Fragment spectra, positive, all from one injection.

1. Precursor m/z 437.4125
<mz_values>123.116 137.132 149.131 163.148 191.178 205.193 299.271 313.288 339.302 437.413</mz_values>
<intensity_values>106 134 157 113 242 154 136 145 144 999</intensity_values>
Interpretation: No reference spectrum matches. Formula candidates: C32H53+ (96% of fragment height); C27H53N2O2+ (100% of fragment height). If C32H53+: assigned ions: 339.302 C25H39+, 313.288 C23H37+, 299.271 C22H35+, 205.193 C15H25+, 191.178 C14H23+, 163.148 C12H19+, 149.131 C11H17+, 137.132 C10H17+, 123.116 C9H15+. Eluted at 17.4 min.

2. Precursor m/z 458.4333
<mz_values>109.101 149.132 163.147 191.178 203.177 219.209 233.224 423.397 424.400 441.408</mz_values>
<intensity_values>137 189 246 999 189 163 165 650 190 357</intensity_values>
<ion>"C8H13+" "C11H17+" "C12H19+" "C14H23+" "C15H23+" "C16H27+" "C17H29+" "C31H51+ (H2O + NH3 lost)" "" "C31H53O+ (NH3 lost)"</ion>
Interpretation: Composition C31H56NO+; not identified further. A better scan would help confirm this. Eluted at 17.4 min.

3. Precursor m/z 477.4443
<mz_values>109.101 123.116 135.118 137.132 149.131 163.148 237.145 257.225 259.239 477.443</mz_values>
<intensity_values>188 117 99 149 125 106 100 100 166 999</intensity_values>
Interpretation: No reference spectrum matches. Formula candidates: C35H57+ (86% of fragment height); C30H57N2O2+ (90% of fragment height). If C35H57+: fragments: 259.239 C19H31+, 257.225 C19H29+, 163.148 C12H19+, 149.131 C11H17+, 137.132 C10H17+, 135.118 C10H15+, 123.116 C9H15+, 109.101 C8H13+. Eluted at 17.4 min.

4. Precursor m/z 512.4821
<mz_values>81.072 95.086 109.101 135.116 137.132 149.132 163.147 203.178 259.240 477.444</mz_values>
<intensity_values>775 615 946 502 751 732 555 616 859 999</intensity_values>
<ion>"" "C7H11+" "C8H13+" "C10H15+" "C10H17+" "C11H17+" "C12H19+" "C15H23+" "C19H31+" "C35H57+ (H2O + NH3 lost)"</ion>
Interpretation: Ion C35H62NO+, likely [M+NH4]+ of C35H58O; structure open. Eluted at 17.4 min.

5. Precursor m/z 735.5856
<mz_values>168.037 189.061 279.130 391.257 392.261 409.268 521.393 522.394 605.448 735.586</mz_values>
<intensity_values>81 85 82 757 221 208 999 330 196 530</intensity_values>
<ion>"" "" "" "C22H35N2O4+" "" "C22H37N2O5+" "C30H53N2O5+" "" "C35H61N2O6+" "C43H79N2O7+ (precursor)"</ion>
Interpretation: Best ion formula, uncertain: C43H79N2O7+. Eluted at 17.5 min.

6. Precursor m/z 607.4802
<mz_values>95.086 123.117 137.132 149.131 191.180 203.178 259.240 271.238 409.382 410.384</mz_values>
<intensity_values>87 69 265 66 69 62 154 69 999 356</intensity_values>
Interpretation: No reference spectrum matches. Formula candidates: C39H63N2O3+ (100% of fragment height). Small ions: 95.086 C7H11+. Eluted at 17.5 min.

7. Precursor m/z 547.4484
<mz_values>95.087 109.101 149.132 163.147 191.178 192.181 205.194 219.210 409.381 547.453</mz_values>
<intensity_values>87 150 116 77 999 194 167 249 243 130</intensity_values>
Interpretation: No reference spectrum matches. Formula: undetermined. Small ions: 95.087 C7H11+. Eluted at 17.5 min.

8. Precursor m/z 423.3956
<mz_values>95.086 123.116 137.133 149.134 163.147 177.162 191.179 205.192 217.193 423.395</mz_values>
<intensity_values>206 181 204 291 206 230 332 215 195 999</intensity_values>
<ion>"C7H11+" "C9H15+" "C10H17+" "C11H17+" "C12H19+" "C13H21+" "C14H23+" "" "C16H25+" "C31H51+ (precursor)"</ion>
Interpretation: Best ion formula, uncertain: C31H51+. Eluted at 17.5 min.

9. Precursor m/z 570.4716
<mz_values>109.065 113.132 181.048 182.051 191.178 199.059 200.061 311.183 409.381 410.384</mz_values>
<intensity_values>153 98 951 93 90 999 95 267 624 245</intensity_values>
<ion>"C7H9O+" "C8H17+" "C9H9O4+" "" "C14H23+" "C9H11O5+" "" "C17H27O5+" "C30H49+" ""</ion>
Interpretation: Best ion formula, uncertain: C33H64NO6+. Eluted at 17.5 min.

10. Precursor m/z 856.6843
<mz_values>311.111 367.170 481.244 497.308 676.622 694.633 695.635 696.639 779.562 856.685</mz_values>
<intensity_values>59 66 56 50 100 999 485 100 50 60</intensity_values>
<ion>"C15H19O7+" "" "" "" "C43H82NO4+" "C43H84NO5+" "" "" "" "C49H94NO10+ (precursor)"</ion>
Interpretation: Ion C49H94NO10+, likely [M+H]+ of C49H93NO10; structure open. Eluted at 17.5 min.
Possible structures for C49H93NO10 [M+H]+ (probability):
- gracilarioside, CCCCCCCCCCCCCCCCCCCCCCCC(O)C(=O)NC(COC1OC(CO)C(O)C(O)C1O)C(O)C(O)CC=CCCCCC1CC1CCCC: 0.06
- other: 0.94

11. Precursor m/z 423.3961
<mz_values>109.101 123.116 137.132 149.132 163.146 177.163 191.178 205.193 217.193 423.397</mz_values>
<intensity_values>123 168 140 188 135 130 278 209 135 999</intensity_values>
<ion>"C8H13+" "C9H15+" "C10H17+" "C11H17+" "C12H19+" "C13H21+" "C14H23+" "C15H25+" "C16H25+" "C31H51+ (precursor)"</ion>
Interpretation: Best ion formula, uncertain: C31H51+. A better scan would help confirm this. Eluted at 17.5 min.

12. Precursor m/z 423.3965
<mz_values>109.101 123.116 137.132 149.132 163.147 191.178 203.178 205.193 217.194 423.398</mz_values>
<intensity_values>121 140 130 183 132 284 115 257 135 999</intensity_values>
<ion>"C8H13+" "C9H15+" "C10H17+" "C11H17+" "C12H19+" "C14H23+" "C15H23+" "C15H25+" "C16H25+" "C31H51+ (precursor)"</ion>
Interpretation: Best ion formula, uncertain: C31H51+. A better scan would help confirm this. Eluted at 17.6 min.

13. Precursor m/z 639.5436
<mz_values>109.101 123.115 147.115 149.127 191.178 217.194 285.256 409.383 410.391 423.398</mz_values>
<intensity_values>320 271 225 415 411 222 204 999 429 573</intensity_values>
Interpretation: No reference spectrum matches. Formula: undetermined. Eluted at 17.6 min.

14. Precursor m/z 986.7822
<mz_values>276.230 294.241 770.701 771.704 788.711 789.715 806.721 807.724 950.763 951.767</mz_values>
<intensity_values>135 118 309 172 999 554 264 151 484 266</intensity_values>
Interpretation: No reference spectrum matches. Formula: undetermined. Neutral losses: 2 H2O to 950.763, C6H12O6 to 806.721. Eluted at 17.6 min.

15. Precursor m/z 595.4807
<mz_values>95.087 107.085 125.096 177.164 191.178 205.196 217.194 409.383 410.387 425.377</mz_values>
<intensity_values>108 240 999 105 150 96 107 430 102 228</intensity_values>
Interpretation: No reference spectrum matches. Formula: undetermined. Small ions: 95.087 C7H11+. Eluted at 17.6 min.

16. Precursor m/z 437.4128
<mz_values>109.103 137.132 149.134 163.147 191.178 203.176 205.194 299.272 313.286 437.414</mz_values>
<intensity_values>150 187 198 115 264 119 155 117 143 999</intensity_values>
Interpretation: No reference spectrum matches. Formula: undetermined. Eluted at 17.6 min.

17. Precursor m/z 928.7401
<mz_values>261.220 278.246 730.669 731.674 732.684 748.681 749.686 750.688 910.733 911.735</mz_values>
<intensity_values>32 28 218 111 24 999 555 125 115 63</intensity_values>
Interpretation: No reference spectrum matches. Formula: undetermined. Neutral losses: H2O to 910.733, C6H12O6 to 748.681. Eluted at 17.7 min.

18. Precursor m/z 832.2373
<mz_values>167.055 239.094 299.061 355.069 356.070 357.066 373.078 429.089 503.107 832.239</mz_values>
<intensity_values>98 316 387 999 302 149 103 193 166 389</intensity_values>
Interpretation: Likely siloxane background ion. Eluted at 17.7 min.

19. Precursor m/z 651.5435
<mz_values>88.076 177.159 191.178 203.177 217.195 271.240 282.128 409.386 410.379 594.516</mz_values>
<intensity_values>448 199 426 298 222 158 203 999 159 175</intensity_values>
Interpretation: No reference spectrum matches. Formula candidates: C42H71N2O3+ (80% of fragment height). Small ions: 88.076 C4H10NO+. Eluted at 17.7 min.

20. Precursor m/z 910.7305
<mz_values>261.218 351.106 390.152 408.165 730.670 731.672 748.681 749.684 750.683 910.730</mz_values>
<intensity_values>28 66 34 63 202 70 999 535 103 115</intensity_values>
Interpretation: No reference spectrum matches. Formula: undetermined. Neutral losses: C6H10O5 to 748.681, C6H12O6 to 730.670. Eluted at 17.7 min.

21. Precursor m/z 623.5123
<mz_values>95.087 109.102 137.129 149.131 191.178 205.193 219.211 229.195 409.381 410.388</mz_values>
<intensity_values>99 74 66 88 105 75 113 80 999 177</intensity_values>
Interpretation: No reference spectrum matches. Formula: undetermined. Small ions: 109.102 C8H13+, 95.087 C7H11+. Eluted at 17.7 min.

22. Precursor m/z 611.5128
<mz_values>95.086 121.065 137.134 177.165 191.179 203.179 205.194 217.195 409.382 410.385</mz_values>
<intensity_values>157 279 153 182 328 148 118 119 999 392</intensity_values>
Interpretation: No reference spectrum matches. Formula candidates: C39H67N2O3+ (97% of fragment height). Small ions: 137.134 C10H17+, 95.086 C7H11+. Eluted at 17.7 min.

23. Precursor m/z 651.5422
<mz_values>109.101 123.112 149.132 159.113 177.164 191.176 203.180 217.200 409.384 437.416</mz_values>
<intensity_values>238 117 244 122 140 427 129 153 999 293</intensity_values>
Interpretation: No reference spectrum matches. Formula: undetermined. Eluted at 17.8 min.

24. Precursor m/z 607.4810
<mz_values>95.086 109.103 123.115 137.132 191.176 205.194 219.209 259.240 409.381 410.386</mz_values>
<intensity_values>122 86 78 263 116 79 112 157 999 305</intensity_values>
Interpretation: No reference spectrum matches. Formula candidates: C39H63N2O3+ (100% of fragment height). Small ions: 109.103 C8H13+, 95.086 C7H11+. Eluted at 17.8 min.

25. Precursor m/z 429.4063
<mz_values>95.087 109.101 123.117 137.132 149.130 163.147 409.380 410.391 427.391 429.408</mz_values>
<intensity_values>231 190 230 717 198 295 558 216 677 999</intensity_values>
<ion>"" "C8H13+" "C9H15+" "C10H17+" "" "C12H19+" "" "" "" "C30H53O+ (precursor)"</ion>
Interpretation: Ion C30H53O+, likely [M+H]+ of C30H52O; structure open. Eluted at 17.8 min.

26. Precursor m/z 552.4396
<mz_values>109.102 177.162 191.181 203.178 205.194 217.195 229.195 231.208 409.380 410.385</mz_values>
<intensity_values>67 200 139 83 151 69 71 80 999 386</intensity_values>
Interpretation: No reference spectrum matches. Formula candidates: C36H58NO3+ (92% of fragment height). If C36H58NO3+: fragments: 409.380 C30H49+, 231.208 C17H27+, 229.195 C17H25+, 217.195 C16H25+, 205.194 C15H25+, 203.178 C15H23+, 191.181 C14H23+, 177.162 C13H21+, 109.102 C8H13+. Eluted at 17.8 min.

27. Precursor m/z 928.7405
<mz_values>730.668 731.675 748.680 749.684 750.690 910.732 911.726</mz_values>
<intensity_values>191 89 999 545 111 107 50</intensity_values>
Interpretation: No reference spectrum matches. Formula: undetermined. Neutral losses: H2O to 910.732, C6H12O6 to 748.680. Eluted at 17.8 min.

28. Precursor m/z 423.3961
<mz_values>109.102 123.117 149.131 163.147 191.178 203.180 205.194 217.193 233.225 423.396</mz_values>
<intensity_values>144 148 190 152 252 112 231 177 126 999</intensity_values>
<ion>"C8H13+" "C9H15+" "C11H17+" "C12H19+" "C14H23+" "C15H23+" "C15H25+" "C16H25+" "C17H29+" "C31H51+ (precursor)"</ion>
Interpretation: Best ion formula, uncertain: C31H51+. A better scan would help confirm this. Eluted at 17.8 min.

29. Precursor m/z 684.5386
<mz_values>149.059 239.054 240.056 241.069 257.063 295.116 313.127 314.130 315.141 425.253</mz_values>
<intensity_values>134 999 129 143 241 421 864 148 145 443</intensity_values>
<ion>"C9H9O2+" "C11H11O6+" "" "C11H13O6+" "C11H13O7+" "C15H19O6+" "C15H21O7+" "" "" ""</ion>
Interpretation: Best ion formula, uncertain: C39H74NO8+. Eluted at 17.8 min.

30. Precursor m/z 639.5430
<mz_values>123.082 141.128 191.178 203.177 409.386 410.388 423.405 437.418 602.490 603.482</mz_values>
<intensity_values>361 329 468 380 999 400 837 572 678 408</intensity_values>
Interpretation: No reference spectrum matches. Formula: undetermined. Small ions: 123.082 C8H11O+. Eluted at 17.8 min.

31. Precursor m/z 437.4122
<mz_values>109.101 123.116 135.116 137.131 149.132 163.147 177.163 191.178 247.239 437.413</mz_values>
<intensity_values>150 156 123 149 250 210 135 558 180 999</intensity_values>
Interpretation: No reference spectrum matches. Formula candidates: C32H53+ (96% of fragment height); C27H53N2O2+ (92% of fragment height). If C32H53+: fragment formulas: 247.239 C18H31+, 191.178 C14H23+, 177.163 C13H21+, 163.147 C12H19+, 149.132 C11H17+, 137.131 C10H17+, 135.116 C10H15+, 123.116 C9H15+, 109.101 C8H13+. Eluted at 17.8 min.

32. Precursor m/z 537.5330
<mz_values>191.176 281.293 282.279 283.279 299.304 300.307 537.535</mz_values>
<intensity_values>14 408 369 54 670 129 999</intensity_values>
<ion>"" "C18H37N2+" "C18H36NO+" "" "C18H39N2O+" "" "C34H69N2O2+ (precursor)"</ion>
Interpretation: Tentatively N-[2-(hexadecanoylamino)ethyl]hexadecanamide, CCCCCCCCCCCCCCCC(=O)NCCNC(=O)CCCCCCCCCCCCCCC or a related isomer (C34H68N2O2, [M+H]+). Eluted at 17.9 min.
Possible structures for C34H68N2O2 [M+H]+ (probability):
- N-[2-(hexadecanoylamino)ethyl]hexadecanamide, CCCCCCCCCCCCCCCC(=O)NCCNC(=O)CCCCCCCCCCCCCCC: 0.66
- other: 0.34

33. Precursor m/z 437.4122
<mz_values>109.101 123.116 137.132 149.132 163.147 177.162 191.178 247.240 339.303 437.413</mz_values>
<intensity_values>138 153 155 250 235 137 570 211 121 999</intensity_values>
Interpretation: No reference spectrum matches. Formula candidates: C32H53+ (96% of fragment height). If C32H53+: peaks explained: 339.303 C25H39+, 247.240 C18H31+, 191.178 C14H23+, 177.162 C13H21+, 163.147 C12H19+, 149.132 C11H17+, 137.132 C10H17+, 123.116 C9H15+, 109.101 C8H13+. Eluted at 17.9 min.

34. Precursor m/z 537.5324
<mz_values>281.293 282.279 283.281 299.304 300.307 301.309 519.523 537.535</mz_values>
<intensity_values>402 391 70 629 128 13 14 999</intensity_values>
<ion>"C18H37N2+" "C18H36NO+" "" "C18H39N2O+" "" "" "" "C34H69N2O2+ (precursor)"</ion>
Interpretation: Tentatively N-[2-(hexadecanoylamino)ethyl]hexadecanamide, CCCCCCCCCCCCCCCC(=O)NCCNC(=O)CCCCCCCCCCCCCCC or a related isomer (C34H68N2O2, [M+H]+). Eluted at 17.9 min.
Possible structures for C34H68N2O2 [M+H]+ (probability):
- N-[2-(hexadecanoylamino)ethyl]hexadecanamide, CCCCCCCCCCCCCCCC(=O)NCCNC(=O)CCCCCCCCCCCCCCC: 0.67
- other: 0.33

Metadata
Source given for the study: eudicotyledons
Mass spectrometer: Maxis II q-TOF
Preparation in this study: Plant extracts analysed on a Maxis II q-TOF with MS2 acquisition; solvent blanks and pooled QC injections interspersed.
Material: main branch
Data set: Various plant parts
Tags: Euphorbia, LC-MS
